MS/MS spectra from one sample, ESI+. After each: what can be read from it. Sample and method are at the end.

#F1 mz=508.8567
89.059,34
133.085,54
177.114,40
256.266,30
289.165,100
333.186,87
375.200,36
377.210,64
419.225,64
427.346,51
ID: Low-mass fragments fit 89.059 C4H9O2+. Possible markers: 89.059 (polyethylene glycol unit). RT 499 s.

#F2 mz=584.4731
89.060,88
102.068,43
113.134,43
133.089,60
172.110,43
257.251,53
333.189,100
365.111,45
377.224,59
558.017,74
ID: Ion formula probably C30H66NO9+. RT 505 s.

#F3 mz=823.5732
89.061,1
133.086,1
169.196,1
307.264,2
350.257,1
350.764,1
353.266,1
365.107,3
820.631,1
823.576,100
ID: Low-mass fragments fit 169.196 C12H25+, 133.086 C6H13O3+, 89.061 C4H9O2+. Possible markers: 133.086 (polyethylene glycol unit), 89.061 (polyethylene glycol unit). RT 508 s.

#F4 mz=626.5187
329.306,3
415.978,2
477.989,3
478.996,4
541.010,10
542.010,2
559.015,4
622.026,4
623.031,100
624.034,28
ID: Ion formula probably C33H72NO9+. Some main peaks are unassigned, so the spectrum may be mixed. RT 559 s.

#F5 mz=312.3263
71.051,1
88.077,11 = C4H10NO+
312.327,100 = C20H42NO+ precursor
ID: Composition C20H42NO+; not identified further. A better scan would help confirm this. RT 564 s.

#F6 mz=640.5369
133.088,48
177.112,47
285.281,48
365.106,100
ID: Ion formula probably C34H74NO9+. RT 576 s.

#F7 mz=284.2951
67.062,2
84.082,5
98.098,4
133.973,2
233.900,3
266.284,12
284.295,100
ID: Composition C18H38NO+; not identified further. A better scan would help confirm this. RT 585 s.

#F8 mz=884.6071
283.016,1
365.101,2
520.513,1
722.552,1 = C40H77NNaO8+ loss of C6H10O5
884.606,100 = C46H87NNaO13+ precursor
ID: Likely the lipid Hex2Cer 34:1;O2 (C46H87NO13, [M+Na]+). RT 606 s.

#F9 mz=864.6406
256.264,9 = C16H34NO+
266.285,7 = C18H36N+
284.295,21 = C18H38NO+
302.306,15 = C18H40NO2+
365.106,9
522.525,100 = C34H68NO2+
523.529,36
524.532,8
540.536,93 = C34H70NO3+
541.538,34
ID: A weak lead: Hex2Cer 34:0;O2, C46H89NO13, [M+H]+. RT 617 s.

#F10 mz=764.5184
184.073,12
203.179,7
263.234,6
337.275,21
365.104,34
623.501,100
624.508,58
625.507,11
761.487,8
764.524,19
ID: Composition C43H75NO8P+; not identified further. RT 632 s.

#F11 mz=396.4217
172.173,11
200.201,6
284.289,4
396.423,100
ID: Ion formula probably C26H54NO+. A better scan would help confirm this. RT 651 s.

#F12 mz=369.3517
95.087,31
105.070,25 = C8H9+
107.086,30 = C8H11+
109.103,52
133.100,27 = C10H13+
135.117,32 = C10H15+
147.116,100 = C11H15+
161.133,98 = C12H17+
175.150,44
369.352,55 = C27H45+ precursor
ID: Tentatively 5beta-cholestane-3alpha,7alpha-diol, CC(C)CCCC(C)C1CCC2C3C(O)CC4CC(O)CCC4(C)C3CCC12C or a related isomer (C27H48O2, [M+H-2H2O]+). Likely class: Steroids and steroid derivatives. RT 663 s.
Ranked candidates for C27H48O2 [M+H-2H2O]+: 5-beta-cholestan-3-beta,6-beta-diol, CC(C)CCCC(C)C1CCC2C3CC(O)C4CC(O)CCC4(C)C3CCC12C, p=0.13; CC(C)CCCC(C)C1CCC2C3CCC4CC(O)CC(O)C4(C)C3CCC12C, p=0.06; 5beta-cholestane-3alpha,7alpha-diol, CC(C)CCCC(C)C1CCC2C3C(O)CC4CC(O)CCC4(C)C3CCC12C, p=0.05; 5alpha-Hydroxycholesterol, CC(C)CCCC(C)C1CCC2C3CCC4(O)CC(O)CCC4(C)C3CCC12C, p=0.05; something else, p=0.71

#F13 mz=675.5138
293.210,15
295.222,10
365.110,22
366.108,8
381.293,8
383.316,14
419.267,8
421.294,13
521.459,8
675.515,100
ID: Ion formula probably C39H72NaO7+. A better scan would help confirm this. RT 701 s.

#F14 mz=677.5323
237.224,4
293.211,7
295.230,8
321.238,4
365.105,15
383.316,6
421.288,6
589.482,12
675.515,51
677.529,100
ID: Tentative formulas, best first: C36H73N2O9+ (score 0.16, explains 82%). RT 702 s.

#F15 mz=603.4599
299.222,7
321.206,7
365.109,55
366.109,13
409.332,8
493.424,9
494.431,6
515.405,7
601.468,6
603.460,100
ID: Composition C35H64NaO6+; not identified further. A better scan would help confirm this. RT 712 s.

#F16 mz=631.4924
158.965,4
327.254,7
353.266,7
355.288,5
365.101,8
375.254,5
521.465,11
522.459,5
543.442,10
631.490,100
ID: Composition C37H68NaO6+; not identified further. A better scan would help confirm this. RT 753 s.

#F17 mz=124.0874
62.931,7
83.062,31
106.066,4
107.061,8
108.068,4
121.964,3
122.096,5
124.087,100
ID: Composition C6H10N3+; not identified further. A better scan would help confirm this. RT 789 s.

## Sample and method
Source given for the study: food metagenome
Acquired on: maXis
Extract: ethanol extraction
Material: cow milk, local, not pasteurized, etc. 2 day old
Method: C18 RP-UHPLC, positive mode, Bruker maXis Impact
Beverage category: milk_cow
Study: GFOP beverage
MassIVE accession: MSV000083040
